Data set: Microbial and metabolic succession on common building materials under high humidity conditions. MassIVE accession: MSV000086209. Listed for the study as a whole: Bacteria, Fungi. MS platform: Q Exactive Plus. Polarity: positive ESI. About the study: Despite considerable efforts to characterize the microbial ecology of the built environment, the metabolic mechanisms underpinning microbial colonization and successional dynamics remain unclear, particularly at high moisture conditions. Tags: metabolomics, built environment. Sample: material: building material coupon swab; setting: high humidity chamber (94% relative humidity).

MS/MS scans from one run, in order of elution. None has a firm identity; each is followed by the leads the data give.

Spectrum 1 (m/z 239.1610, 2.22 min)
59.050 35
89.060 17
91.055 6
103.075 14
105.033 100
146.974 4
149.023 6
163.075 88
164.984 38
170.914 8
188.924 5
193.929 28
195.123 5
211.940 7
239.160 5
Tentative composition C12H24NaO3+. Another ion of the same compound would help confirm this.

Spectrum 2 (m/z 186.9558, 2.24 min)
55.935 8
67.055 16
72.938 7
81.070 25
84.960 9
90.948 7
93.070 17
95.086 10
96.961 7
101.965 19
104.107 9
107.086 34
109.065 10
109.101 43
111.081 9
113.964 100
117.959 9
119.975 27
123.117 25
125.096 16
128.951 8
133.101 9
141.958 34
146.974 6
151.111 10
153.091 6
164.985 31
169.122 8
Reads as inorganic or metal-containing ion. Estimated probability 0.80.

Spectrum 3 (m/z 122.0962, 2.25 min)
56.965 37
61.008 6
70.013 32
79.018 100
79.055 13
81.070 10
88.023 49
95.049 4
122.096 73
Ion formula C8H12N+; adduct and structure open. This scan alone may not settle the call. Some main peaks are unassigned, so the spectrum may be mixed.

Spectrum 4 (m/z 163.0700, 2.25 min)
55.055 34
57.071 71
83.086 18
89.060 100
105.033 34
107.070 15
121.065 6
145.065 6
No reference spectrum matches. Formula: undetermined. By mass alone: 107.070 C4H11O3+, 89.060 C4H9O2+. Possible markers: 89.060 (polyethylene glycol unit).

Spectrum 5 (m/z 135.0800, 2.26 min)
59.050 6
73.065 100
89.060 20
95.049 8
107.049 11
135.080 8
Ion formula C9H11O+; adduct and structure open.

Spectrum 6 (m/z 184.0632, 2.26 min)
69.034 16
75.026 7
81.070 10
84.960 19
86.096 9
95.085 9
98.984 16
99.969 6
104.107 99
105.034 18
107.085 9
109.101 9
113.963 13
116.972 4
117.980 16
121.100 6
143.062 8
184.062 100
Tentatively choline sulfate, C[N+](C)(C)CCOS(=O)(=O)[O-] (C5H13NO4S, [M+H]+). This scan alone may not settle the call. Estimated probability 0.63.
Candidates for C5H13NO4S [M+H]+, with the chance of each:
- choline sulfate, C[N+](C)(C)CCOS(=O)(=O)[O-] (0.63)
- none of these (0.37)

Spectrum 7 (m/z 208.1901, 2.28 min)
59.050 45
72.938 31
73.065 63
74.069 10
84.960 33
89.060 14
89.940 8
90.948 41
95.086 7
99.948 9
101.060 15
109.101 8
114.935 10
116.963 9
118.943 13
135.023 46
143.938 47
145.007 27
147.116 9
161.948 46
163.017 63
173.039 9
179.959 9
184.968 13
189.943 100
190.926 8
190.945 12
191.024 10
Tentative composition C10H26NO3+. This scan alone may not settle the call. Some main peaks are unassigned, so the spectrum may be mixed.

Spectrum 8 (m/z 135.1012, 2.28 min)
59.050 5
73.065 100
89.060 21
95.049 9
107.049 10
[M+H]+ of C6H14O3, probably 2-(2-Ethoxyethoxy)ethanol, CCOCCOCCO. Class: Organooxygen compounds. Estimated probability 0.80.
Candidates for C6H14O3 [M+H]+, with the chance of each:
- 2-(2-Ethoxyethoxy)ethanol, CCOCCOCCO (0.80)
- none of these (0.20)

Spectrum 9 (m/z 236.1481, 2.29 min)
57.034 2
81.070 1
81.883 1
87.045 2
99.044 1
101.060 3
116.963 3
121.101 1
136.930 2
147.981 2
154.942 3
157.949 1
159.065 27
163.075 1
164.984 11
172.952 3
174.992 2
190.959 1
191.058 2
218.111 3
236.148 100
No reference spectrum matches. Formula: undetermined. By mass alone: 87.045 C4H7O2+, 81.070 C6H9+, 57.034 C3H5O+.

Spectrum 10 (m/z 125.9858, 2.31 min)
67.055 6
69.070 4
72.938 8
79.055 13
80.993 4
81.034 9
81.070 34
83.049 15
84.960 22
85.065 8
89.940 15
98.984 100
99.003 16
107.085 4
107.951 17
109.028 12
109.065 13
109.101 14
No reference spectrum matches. Formula: undetermined.

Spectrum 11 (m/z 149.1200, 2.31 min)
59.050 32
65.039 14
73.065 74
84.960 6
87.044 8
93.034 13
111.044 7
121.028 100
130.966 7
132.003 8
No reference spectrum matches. Formula: undetermined.

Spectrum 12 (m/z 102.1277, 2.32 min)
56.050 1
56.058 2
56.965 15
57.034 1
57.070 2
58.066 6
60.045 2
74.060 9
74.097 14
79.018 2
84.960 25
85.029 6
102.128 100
Ion formula C6H16N+; adduct and structure open.

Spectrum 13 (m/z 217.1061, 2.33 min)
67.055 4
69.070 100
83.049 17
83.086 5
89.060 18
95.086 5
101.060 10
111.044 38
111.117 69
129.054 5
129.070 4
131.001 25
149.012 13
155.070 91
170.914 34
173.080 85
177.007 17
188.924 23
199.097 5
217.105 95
C10H17O5+; most likely C10H16O5 as [M+H]+. No structure assigned. Estimated probability 0.85.
Candidates, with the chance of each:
- Lactone G (AA-DEG), O=C1CCCCC(=O)OCCOCCO1 as [M+H]+ (0.30)
- bis(2-hydroxyethyl) hexanedioate, O=C(CCCCC(=O)OCCO)OCCO as [M+H-H2O]+ (0.10)
- 6-[2-(2-hydroxyethoxy)ethoxy]-6-oxohexanoic acid, O=C(O)CCCCC(=O)OCCOCCO as [M+H-H2O]+ (0.03)
- none of these (0.57)

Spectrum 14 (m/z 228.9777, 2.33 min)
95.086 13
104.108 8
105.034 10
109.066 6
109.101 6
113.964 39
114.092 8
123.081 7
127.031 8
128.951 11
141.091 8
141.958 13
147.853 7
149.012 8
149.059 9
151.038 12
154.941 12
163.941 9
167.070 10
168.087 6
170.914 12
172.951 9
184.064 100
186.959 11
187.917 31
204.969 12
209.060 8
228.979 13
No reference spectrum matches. Formula: undetermined.

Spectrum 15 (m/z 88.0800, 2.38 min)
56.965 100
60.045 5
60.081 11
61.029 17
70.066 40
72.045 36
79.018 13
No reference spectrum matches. Formula: undetermined.
